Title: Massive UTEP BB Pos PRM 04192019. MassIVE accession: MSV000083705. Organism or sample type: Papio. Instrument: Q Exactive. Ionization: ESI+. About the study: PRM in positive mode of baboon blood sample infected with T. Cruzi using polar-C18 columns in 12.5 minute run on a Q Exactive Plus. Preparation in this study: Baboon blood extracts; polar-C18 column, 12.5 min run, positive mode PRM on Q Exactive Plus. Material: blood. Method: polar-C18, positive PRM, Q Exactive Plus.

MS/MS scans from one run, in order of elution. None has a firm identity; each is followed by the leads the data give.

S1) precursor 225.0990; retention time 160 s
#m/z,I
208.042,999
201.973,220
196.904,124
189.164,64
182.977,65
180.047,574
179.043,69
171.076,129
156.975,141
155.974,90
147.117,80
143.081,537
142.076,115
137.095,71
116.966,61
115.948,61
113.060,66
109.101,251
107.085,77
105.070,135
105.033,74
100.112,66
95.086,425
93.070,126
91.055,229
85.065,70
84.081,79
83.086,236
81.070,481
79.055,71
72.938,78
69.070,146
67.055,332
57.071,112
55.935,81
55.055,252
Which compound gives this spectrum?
Small ions: 100.112 C6H14N+, 95.086 C7H11+, 93.070 C7H9+, 91.055 C7H7+, 84.081 C5H10N+, 83.086 C6H11+, 81.070 C6H9+, 79.055 C6H7+, 69.070 C5H9+, 67.055 C5H7+, 57.071 C4H9+, 55.055 C4H7+. Often a marker: 91.055 (benzyl or tropylium); isomers are possible.

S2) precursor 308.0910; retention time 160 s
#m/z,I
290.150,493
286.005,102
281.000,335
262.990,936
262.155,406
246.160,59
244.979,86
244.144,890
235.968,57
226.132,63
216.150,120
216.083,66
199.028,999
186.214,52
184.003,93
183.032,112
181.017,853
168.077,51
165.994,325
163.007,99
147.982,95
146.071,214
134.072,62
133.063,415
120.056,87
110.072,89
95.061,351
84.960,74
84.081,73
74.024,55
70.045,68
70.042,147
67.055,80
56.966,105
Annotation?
Likely metal adduct ion.

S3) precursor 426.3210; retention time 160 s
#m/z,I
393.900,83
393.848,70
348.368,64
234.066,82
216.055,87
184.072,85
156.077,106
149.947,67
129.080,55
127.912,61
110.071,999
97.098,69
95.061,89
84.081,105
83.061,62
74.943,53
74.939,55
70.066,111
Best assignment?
Best ion formula, uncertain: C24H44NO5+. This scan alone may not settle the call.

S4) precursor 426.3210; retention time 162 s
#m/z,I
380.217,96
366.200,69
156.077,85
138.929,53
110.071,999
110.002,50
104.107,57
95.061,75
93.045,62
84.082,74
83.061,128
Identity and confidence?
Best ion formula, uncertain: C24H44NO5+. This scan alone may not settle the call.

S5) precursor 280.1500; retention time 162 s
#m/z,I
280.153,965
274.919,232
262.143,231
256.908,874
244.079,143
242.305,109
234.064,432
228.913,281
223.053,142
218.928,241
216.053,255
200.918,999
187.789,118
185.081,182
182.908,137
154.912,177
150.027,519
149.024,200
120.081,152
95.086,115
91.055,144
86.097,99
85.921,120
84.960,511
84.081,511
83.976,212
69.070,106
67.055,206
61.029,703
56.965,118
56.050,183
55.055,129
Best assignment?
Likely inorganic or metal-containing ion. This scan alone may not settle the call.

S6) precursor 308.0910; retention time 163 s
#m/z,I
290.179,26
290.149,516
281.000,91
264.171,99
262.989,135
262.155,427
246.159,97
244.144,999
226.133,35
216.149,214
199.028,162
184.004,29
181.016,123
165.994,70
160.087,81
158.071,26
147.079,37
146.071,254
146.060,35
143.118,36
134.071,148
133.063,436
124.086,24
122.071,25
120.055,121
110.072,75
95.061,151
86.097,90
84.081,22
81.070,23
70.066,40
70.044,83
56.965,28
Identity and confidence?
Small ions: 95.061 C5H7N2+, 86.097 C5H12N+.

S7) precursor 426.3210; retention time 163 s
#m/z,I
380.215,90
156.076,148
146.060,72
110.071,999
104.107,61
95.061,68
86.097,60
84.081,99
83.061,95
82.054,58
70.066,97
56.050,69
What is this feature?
Tentatively cholic acid, CC(CCC(=O)O)C1CCC2C3C(O)CC4CC(O)CCC4(C)C3CC(O)C12C (C24H40O5, [M+NH4]+). This scan alone may not settle the call.
Structure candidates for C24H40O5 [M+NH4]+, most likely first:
  cholic acid, CC(CCC(=O)O)C1CCC2C3C(O)CC4CC(O)CCC4(C)C3CC(O)C12C (0.60)
  something else (0.40)

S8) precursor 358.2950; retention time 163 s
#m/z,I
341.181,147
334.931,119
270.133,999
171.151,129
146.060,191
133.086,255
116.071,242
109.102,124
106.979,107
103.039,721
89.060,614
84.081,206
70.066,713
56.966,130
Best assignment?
Best ion formula, uncertain: C20H40NO4+. This scan alone may not settle the call.
Assigned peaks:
  70.066: C4H8N+
  84.081: C5H10N+
  103.039: C4H7O3+
  109.102: C8H13+
  116.071: C5H10NO2+

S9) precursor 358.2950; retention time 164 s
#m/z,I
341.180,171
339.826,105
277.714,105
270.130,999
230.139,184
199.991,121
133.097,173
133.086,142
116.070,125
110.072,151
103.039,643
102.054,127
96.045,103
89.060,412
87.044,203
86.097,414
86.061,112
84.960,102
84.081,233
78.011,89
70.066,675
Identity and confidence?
Best ion formula, uncertain: C20H40NO4+. This scan alone may not settle the call.
Assigned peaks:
  70.066: C4H8N+
  84.081: C5H10N+
  86.061: C4H8NO+
  86.097: C5H12N+
  87.044: C4H7O2+
  96.045: C5H6NO+
  102.054: C4H8NO2+
  103.039: C4H7O3+
  116.070: C5H10NO2+
  230.139: C11H20NO4+ (C9H20 lost)

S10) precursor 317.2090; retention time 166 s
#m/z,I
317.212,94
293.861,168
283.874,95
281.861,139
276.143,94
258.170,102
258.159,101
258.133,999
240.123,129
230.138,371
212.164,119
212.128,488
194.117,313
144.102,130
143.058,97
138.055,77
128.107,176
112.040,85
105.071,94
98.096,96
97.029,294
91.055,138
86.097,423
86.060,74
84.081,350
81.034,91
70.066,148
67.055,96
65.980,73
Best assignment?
Likely formula C15H28N2O5 ([M+H]+, ion C15H29N2O5+). This scan alone may not settle the call.
Assigned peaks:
  67.055: C5H7+
  70.066: C4H8N+
  81.034: C5H5O+
  84.081: C5H10N+
  86.060: C4H8NO+
  86.097: C5H12N+
  91.055: C7H7+
  97.029: C5H5O2+
  98.096: C6H12N+
  105.071: C8H9+
  112.040: C5H6NO2+
  128.107: C7H14NO+ (C8H15NO4 lost)
  138.055: C7H8NO2+ (C8H21NO3 lost)
  144.102: C7H14NO2+ (C8H15NO3 lost)
  212.128: C11H18NO3+ (C4H11NO2 lost)
  212.164: C12H22NO2+ (C3H7NO3 lost)
  230.138: C11H20NO4+ (C4H9NO lost)
  240.123: C12H18NO4+ (C3H11NO lost)
  258.133: C12H20NO5+ (C3H9N lost)
  258.170: C13H24NO4+ (C2H5NO lost)
Structure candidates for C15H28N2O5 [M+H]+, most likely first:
  9-[[(5S)-5-amino-5-carboxypentyl]amino]-9-oxononanoic acid, NC(CCCCNC(=O)CCCCCCCC(=O)O)C(=O)O (0.25)
  9-[[(1S)-5-amino-1-carboxypentyl]amino]-9-oxononanoic acid, NCCCCC(NC(=O)CCCCCCCC(=O)O)C(=O)O (in silico) (0.09)
  something else (0.66)

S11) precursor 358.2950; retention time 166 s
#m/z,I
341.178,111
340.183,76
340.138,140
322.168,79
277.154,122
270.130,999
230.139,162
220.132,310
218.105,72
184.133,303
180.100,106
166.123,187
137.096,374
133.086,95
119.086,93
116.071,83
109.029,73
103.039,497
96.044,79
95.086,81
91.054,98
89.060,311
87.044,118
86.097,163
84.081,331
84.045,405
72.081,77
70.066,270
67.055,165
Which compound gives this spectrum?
Best ion formula, uncertain: C20H40NO4+.
Assigned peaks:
  67.055: C5H7+
  70.066: C4H8N+
  72.081: C4H10N+
  84.045: C4H6NO+
  84.081: C5H10N+
  86.097: C5H12N+
  87.044: C4H7O2+
  91.054: C7H7+
  95.086: C7H11+
  96.044: C5H6NO+
  103.039: C4H7O3+
  109.029: C6H5O2+
  116.071: C5H10NO2+
  119.086: C9H11+
  137.096: C9H13O+
  166.123: C10H16NO+ (C10H24O3 lost)
  184.133: C10H18NO2+ (C10H22O2 lost)
  230.139: C11H20NO4+ (C9H20 lost)

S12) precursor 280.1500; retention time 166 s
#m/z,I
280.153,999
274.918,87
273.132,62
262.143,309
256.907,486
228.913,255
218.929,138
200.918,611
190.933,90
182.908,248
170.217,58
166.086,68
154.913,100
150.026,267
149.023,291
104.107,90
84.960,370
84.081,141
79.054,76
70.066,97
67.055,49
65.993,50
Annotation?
Likely inorganic or metal-containing ion. This scan alone may not settle the call.

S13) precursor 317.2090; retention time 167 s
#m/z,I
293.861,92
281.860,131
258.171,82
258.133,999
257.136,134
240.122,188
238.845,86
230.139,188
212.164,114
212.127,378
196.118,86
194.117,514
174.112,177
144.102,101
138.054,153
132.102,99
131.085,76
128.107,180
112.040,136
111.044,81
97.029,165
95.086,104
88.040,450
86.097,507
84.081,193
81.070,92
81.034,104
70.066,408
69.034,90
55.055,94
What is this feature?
Likely formula C15H28N2O5 ([M+H]+, ion C15H29N2O5+). Class: Carboxylic acids and derivatives. This scan alone may not settle the call.
Assigned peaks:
  55.055: C4H7+
  69.034: C4H5O+
  70.066: C4H8N+
  81.034: C5H5O+
  81.070: C6H9+
  84.081: C5H10N+
  86.097: C5H12N+
  88.040: C3H6NO2+
  95.086: C7H11+
  97.029: C5H5O2+
  111.044: C6H7O2+
  112.040: C5H6NO2+
  128.107: C7H14NO+ (C8H15NO4 lost)
  131.085: C10H11+ (C5H18N2O5 lost)
  132.102: C6H14NO2+ (C9H15NO3 lost)
  138.054: C7H8NO2+ (C8H21NO3 lost)
  144.102: C7H14NO2+ (C8H15NO3 lost)
  174.112: C8H16NO3+ (C7H13NO2 lost)
  196.118: C7H18NO5+ (C8H11N lost)
  212.127: C11H18NO3+ (C4H11NO2 lost)
  212.164: C12H22NO2+ (C3H7NO3 lost)
  230.139: C11H20NO4+ (C4H9NO lost)
  240.122: C12H18NO4+ (C3H11NO lost)
  258.133: C12H20NO5+ (C3H9N lost)
  258.171: C13H24NO4+ (C2H5NO lost)
Structure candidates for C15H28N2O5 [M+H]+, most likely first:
  9-[[(5S)-5-amino-5-carboxypentyl]amino]-9-oxononanoic acid, NC(CCCCNC(=O)CCCCCCCC(=O)O)C(=O)O (0.28)
  9-[[(1S)-5-amino-1-carboxypentyl]amino]-9-oxononanoic acid, NCCCCC(NC(=O)CCCCCCCC(=O)O)C(=O)O (in silico) (0.10)
  something else (0.62)

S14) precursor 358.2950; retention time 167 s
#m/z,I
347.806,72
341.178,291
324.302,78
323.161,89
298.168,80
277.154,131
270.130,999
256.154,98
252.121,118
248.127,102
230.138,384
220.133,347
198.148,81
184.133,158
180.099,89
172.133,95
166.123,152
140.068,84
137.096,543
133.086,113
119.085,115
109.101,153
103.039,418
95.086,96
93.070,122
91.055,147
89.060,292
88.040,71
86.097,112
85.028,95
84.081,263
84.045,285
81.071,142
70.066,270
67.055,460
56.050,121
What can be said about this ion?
Best ion formula, uncertain: C20H40NO4+.
Assigned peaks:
  56.050: C3H6N+
  67.055: C5H7+
  70.066: C4H8N+
  81.071: C6H9+
  84.045: C4H6NO+
  84.081: C5H10N+
  85.028: C4H5O2+
  86.097: C5H12N+
  88.040: C3H6NO2+
  91.055: C7H7+
  93.070: C7H9+
  95.086: C7H11+
  103.039: C4H7O3+
  109.101: C8H13+
  119.085: C9H11+
  137.096: C9H13O+
  166.123: C10H16NO+ (C10H24O3 lost)
  172.133: C9H18NO2+ (C11H22O2 lost)
  184.133: C10H18NO2+ (C10H22O2 lost)
  198.148: C11H20NO2+ (C9H20O2 lost)
  230.138: C11H20NO4+ (C9H20 lost)

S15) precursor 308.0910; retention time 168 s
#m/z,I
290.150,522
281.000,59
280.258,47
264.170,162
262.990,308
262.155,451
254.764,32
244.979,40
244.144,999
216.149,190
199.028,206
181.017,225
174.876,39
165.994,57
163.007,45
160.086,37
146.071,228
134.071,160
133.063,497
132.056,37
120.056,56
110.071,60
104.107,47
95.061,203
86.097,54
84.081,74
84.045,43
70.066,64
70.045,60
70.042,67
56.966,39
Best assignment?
Small ions: 95.061 C5H7N2+, 86.097 C5H12N+, 84.081 C5H10N+, 70.066 C4H8N+.

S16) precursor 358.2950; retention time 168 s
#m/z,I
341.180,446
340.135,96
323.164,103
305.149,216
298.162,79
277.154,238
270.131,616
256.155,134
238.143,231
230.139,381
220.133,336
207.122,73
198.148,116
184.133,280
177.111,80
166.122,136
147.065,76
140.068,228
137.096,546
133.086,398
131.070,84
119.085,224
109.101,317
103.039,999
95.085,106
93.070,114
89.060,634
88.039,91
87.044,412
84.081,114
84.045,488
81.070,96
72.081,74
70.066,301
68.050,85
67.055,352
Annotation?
Best ion formula, uncertain: C20H40NO4+.
Assigned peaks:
  67.055: C5H7+
  68.050: C4H6N+
  70.066: C4H8N+
  72.081: C4H10N+
  81.070: C6H9+
  84.045: C4H6NO+
  84.081: C5H10N+
  87.044: C4H7O2+
  88.039: C3H6NO2+
  93.070: C7H9+
  95.085: C7H11+
  103.039: C4H7O3+
  109.101: C8H13+
  119.085: C9H11+
  131.070: C6H11O3+
  137.096: C9H13O+
  147.065: C6H11O4+
  166.122: C10H16NO+ (C10H24O3 lost)
  184.133: C10H18NO2+ (C10H22O2 lost)
  198.148: C11H20NO2+ (C9H20O2 lost)
  230.139: C11H20NO4+ (C9H20 lost)
